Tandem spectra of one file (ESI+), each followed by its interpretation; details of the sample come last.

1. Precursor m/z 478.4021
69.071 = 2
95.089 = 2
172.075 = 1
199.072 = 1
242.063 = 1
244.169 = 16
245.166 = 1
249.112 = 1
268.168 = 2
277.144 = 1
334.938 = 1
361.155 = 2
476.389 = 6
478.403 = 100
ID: Tentative formulas, best first: C33H52NO+ 0.51. Assuming C33H52NO+: fragment formulas: 268.168 C18H22NO+, 244.169 C16H22NO+, 172.075 C11H10NO+. Retention time: 11.2 min.

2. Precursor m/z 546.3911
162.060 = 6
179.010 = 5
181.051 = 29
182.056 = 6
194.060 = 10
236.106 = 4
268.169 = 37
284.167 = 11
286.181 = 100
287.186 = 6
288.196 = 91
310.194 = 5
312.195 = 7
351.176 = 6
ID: Tentative formulas, best first: C27H58NNaO6P+ 0.11. Retention time: 11.4 min.

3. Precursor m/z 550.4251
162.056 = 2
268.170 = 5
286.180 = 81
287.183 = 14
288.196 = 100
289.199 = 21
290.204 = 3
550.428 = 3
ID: Tentative formulas, best first: C29H61NO6P+ 0.12. Retention time: 11.4 min.

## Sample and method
Source: Pseudomonas aeruginosa
Mass spectrometer: impact
Medium: Winstanley artificial sputum medium
Setting: static 24-well plate, 37 C
Time: 72 h
Porcine gastric mucin % w/v: 0.5
Strain: PAO1
Study: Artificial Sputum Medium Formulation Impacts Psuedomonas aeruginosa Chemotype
